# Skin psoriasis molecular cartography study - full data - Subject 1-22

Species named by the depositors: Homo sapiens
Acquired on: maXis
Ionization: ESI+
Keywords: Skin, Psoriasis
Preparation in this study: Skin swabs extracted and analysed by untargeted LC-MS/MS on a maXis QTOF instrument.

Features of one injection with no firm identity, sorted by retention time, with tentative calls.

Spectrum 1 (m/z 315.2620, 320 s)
105.0325 13 C7H5O+
109.0978 9
115.0869 60 C5H11N2O+
133.0992 19 C10H13+
149.0586 100 C9H9O2+
226.2158 39 C14H28NO+
227.2189 8
254.2472 55 C16H32NO+
255.2525 13
279.2350 13
287.2696 23 C16H35N2O2+
288.2702 13
297.2542 43 C17H33N2O2+
298.2715 25
299.2066 7
313.1951 23
313.2360 9
315.2633 58 C17H35N2O3+ (precursor)
Result: Ion formula probably C17H35N2O3+. The call may need more than this one scan. (p = 0.55).
Structure candidates for C17H34N2O3 [M+H]+, most likely first: 29% 2-[3-(decanoylamino)propyl-dimethylazaniumyl]acetate, CCCCCCCCCC(=O)NCCC[N+](C)(C)CC(=O)[O-]; 71% other

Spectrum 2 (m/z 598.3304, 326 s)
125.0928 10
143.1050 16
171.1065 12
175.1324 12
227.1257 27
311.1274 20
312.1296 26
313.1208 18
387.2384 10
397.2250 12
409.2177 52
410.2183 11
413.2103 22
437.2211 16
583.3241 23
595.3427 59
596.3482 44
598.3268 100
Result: Not annotated.

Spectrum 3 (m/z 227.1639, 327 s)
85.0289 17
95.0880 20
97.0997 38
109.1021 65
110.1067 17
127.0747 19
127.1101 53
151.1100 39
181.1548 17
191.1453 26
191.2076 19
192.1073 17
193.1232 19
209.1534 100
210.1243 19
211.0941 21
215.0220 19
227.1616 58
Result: Composition C13H23O3+; not identified further.

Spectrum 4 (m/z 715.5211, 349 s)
115.0757 12 C6H11O2+
117.0905 100 C6H13O2+
118.0936 10
175.1315 85 C9H19O3+
176.1366 11
227.1241 30
228.1330 9
233.1725 77 C12H25O4+
291.2155 31 C15H31O5+
292.2217 10
309.2285 9
349.2531 18 C25H33O+
407.3054 20
425.3054 9 C21H45O8+
581.3688 13
713.3643 9
713.4359 9
715.5212 56 C36H75O13+ (precursor)
Result: Likely PPG (12), CC(O)COC(C)COC(C)COC(C)COC(C)COC(C)COC(C)COC(C)COC(C)COC(C)COC(C)COC(C)CO (C36H74O13, [M+H]+). (p = 0.71).
Structure candidates for C36H74O13 [M+H]+, most likely first: 71% PPG (12), CC(O)COC(C)COC(C)COC(C)COC(C)COC(C)COC(C)COC(C)COC(C)COC(C)COC(C)COC(C)CO; 29% other

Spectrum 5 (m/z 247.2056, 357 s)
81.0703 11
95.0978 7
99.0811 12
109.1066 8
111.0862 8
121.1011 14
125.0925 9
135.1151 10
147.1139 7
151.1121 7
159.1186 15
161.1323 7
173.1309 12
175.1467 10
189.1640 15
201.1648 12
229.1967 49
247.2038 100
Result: Composition C17H27O+; not identified further.

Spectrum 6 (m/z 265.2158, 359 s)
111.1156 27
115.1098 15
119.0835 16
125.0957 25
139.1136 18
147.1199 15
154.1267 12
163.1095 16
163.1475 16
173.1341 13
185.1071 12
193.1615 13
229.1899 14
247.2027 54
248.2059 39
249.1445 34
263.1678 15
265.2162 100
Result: Composition C17H29O2+; not identified further.

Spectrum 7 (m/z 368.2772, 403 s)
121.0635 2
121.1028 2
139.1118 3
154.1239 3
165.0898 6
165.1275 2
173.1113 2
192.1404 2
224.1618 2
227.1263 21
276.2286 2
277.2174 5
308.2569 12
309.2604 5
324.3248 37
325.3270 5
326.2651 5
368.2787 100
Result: Losses from the precursor: C2H2O to 326.2651. Low-mass fragments fit 165.1275 C11H17O+, 139.1118 C9H15O+.

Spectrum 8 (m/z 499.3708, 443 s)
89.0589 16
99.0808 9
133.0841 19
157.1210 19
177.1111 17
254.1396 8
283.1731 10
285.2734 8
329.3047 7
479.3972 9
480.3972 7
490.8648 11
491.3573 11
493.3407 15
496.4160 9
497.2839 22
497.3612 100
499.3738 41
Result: Low-mass fragments fit 99.0808 C6H11O+, 89.0589 C4H9O2+.

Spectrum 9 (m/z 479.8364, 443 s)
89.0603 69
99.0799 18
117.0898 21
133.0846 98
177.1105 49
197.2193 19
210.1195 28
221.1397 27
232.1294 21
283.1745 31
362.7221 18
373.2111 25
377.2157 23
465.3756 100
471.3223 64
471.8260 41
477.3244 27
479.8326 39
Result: Low-mass fragments fit 89.0603 C4H9O2+.

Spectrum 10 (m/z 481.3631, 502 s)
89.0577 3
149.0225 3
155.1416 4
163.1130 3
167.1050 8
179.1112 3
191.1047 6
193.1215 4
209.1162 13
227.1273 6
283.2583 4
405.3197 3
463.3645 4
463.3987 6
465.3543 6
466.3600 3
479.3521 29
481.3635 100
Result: Not annotated.

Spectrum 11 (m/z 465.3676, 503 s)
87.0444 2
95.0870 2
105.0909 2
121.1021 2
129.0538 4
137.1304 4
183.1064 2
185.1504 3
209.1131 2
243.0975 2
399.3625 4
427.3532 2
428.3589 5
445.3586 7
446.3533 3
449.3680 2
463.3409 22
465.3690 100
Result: Ion formula probably C30H50NaO2+. This ion alone may not settle the call.

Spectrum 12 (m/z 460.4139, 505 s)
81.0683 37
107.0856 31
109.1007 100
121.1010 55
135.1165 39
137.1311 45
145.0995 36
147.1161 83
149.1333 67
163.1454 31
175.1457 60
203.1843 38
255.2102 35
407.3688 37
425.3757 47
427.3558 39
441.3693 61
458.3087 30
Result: Ion formula probably C30H54NO2+.

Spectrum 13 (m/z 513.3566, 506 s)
115.1093 8
123.0424 55 C7H7O2+
191.1765 9
203.1798 14 C15H23+
209.1167 9 C12H17O3+
211.0955 19 C11H15O4+
235.1308 9 C14H19O3+
297.2190 100 C21H29O+
298.2184 13
327.2954 8
339.2336 13
340.2333 12
355.2630 20 C24H35O2+
451.3575 15 C31H47O2+
479.3660 8
511.3046 8
511.3627 11
511.3997 22
Result: Ion formula probably C32H49O5+. (p = 0.65)

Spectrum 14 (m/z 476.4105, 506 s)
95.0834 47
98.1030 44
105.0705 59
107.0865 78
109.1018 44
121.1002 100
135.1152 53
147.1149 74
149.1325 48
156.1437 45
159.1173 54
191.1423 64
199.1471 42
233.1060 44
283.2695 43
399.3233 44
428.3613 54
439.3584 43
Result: Ion formula probably C30H54NO3+.

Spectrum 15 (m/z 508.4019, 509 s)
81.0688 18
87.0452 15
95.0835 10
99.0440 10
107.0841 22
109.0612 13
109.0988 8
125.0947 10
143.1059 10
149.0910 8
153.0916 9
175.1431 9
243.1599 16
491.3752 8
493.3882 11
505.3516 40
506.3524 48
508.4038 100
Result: Losses from the precursor: NH3 to 491.3752.

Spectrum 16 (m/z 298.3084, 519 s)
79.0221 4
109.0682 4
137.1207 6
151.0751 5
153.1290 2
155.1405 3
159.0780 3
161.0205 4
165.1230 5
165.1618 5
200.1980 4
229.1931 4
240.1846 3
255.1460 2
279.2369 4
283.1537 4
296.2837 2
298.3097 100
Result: Ion formula probably C19H40NO+. A better scan would help confirm this.
